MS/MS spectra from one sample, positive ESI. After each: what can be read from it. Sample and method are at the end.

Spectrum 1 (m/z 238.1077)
89.0604|100 (C4H9O2+)
106.0659|9 (C7H8N+)
107.0499|7 (C7H7O+)
107.0704|6 (C4H11O3+)
133.0862|35 (C6H13O3+)
137.0601|7 (C8H9O2+)
145.0287|19 (C9H5O2+ (C3H11NO2 lost))
147.0916|7
177.0550|40 (C10H9O3+ (C2H7NO lost))
177.1122|5
178.0583|4
192.0657|7 (C10H10NO3+ (C2H6O lost))
193.0691|4
193.0981|7
220.0979|12 (C12H14NO3+ (H2O lost))
221.0963|6
222.0396|7
238.1077|19 (C12H16NO4+ (precursor))
Interpretation: [M+H]+ of C12H15NO4; best candidate, uncertain: 2-aminoethyl (E)-3-(4-hydroxy-3-methoxyphenyl)prop-2-enoate, COc1cc(C=CC(=O)OCCN)ccc1O. It comes off at 5.4 min.
Chance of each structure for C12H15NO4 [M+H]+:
2-aminoethyl (E)-3-(4-hydroxy-3-methoxyphenyl)prop-2-enoate, COc1cc(C=CC(=O)OCCN)ccc1O (0.60)
COc1cc(C=CC(=O)NCCO)ccc1O (0.19)
none of these (0.21)

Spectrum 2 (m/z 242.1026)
81.0343|6 (C5H5O+)
107.0497|35 (C7H7O+)
137.0462|100 (C5H5N4O+)
Interpretation: Likely formula C12H11N5O ([M+H]+, ion C12H12N5O+). It comes off at 5.4 min.

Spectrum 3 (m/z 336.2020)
69.0707|5 (C5H9+)
86.0356|14
97.0289|5 (C5H5O2+)
156.1389|5 (C9H18NO+)
168.1387|14 (C10H18NO+)
174.1493|6 (C9H20NO2+)
186.1493|14 (C10H20NO2+)
234.1243|100
252.1347|13
252.1603|22 (C14H22NO3+ (CH8O4 lost))
253.1628|5
264.1600|7 (C15H22NO3+ (H8O4 lost))
282.1707|10 (C15H24NO4+ (3 H2O lost))
300.1812|31 (C15H26NO5+ (2 H2O lost))
301.1848|5
318.1918|93 (C15H28NO6+ (H2O lost))
319.1945|20
336.2024|75 (C15H30NO7+ (precursor))
Interpretation: Likely formula C15H29NO7 ([M+H]+, ion C15H30NO7+). It comes off at 5.4 min.

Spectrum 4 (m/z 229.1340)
70.0660|11 (C4H8N+)
72.0817|11 (C4H10N+)
86.0607|8 (C4H8NO+)
86.0972|7 (C5H12N+)
98.0608|17 (C5H8NO+)
108.0449|14 (C6H6NO+)
110.0606|7 (C6H8NO+)
121.0652|12 (C8H9O+)
123.0921|10 (C7H11N2+)
127.0395|7
158.0969|10 (C11H12N+ (C3H5NO lost))
172.0760|8 (C11H10NO+ (C3H7N lost))
183.0924|8 (C12H11N2+ (C2H6O lost))
186.0919|25 (C12H12NO+ (C2H5N lost))
187.1236|8 (C12H15N2+ (C2H2O lost))
194.0817|8
212.0919|11
229.1344|100 (C14H17N2O+ (precursor))
Interpretation: Best ion formula, uncertain: C14H17N2O+. This spectrum alone may not be enough to confirm it. It comes off at 5.4 min.

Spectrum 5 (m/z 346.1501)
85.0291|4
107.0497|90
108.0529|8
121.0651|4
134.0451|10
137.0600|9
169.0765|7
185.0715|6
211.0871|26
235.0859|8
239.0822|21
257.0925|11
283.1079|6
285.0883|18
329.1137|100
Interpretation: Best ion formula, uncertain: C15H24NO8+. It comes off at 5.5 min.

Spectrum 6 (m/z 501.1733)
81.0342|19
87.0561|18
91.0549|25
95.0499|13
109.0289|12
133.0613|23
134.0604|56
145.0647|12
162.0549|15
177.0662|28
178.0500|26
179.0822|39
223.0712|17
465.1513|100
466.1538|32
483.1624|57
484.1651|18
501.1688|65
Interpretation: Low-mass fragments fit 134.0604 C8H8NO+, 109.0289 C6H5O2+, 95.0499 C6H7O+, 91.0549 C7H7+, 87.0561 C3H7N2O+, 81.0342 C5H5O+. Often a marker: 91.0549 (benzyl or tropylium); isomers are possible. No confident formula. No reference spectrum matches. It comes off at 5.5 min.

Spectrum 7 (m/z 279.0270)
57.0708|12 (C4H9+)
127.0392|8 (C6H7O3+)
135.0445|5 (C8H7O2+)
149.0237|100 (C8H5O3+)
150.0269|6
221.1644|7
279.0265|5 (C11H12KO6+ (precursor))
Interpretation: Likely formula C11H12O6 ([M+K]+, ion C11H12KO6+). Class: Benzene and substituted derivatives. It comes off at 5.5 min.
Chance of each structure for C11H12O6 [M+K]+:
2-(1,3-dihydroxypropan-2-yloxycarbonyl)benzoic acid, O=C(O)c1ccccc1C(=O)OC(CO)CO (0.08)
2-(2,3-dihydroxypropoxycarbonyl)benzoic acid, O=C(O)c1ccccc1C(=O)OCC(O)CO (0.05)
4-(2,3-dihydroxypropoxycarbonyl)benzoic acid, O=C(O)c1ccc(C(=O)OCC(O)CO)cc1 (0.04)
none of these (0.83)

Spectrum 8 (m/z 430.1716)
62.0609|15 (C2H8NO+)
74.0608|42 (C3H8NO+)
85.0291|13 (C4H5O2+)
86.0607|56 (C4H8NO+)
91.0549|30 (C7H7+)
117.0703|18 (C9H9+)
126.0554|13 (C6H8NO2+)
128.0710|11 (C6H10NO2+)
140.0709|12 (C7H10NO2+)
145.0652|20 (C10H9O+)
152.0709|29 (C8H10NO2+)
170.0816|44 (C8H12NO3+)
188.0923|25 (C8H14NO4+)
206.1028|13 (C8H16NO5+)
394.1504|26 (C19H24NO8+ (2 H2O lost))
412.1609|77
413.1645|18
430.1711|100 (C19H28NO10+ (precursor))
Interpretation: Likely formula C19H27NO10 ([M+H]+, ion C19H28NO10+). It comes off at 5.5 min.

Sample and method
Organism: Cyrtopodium glutiniferum
Instrument: Q Exactive Plus
Preparation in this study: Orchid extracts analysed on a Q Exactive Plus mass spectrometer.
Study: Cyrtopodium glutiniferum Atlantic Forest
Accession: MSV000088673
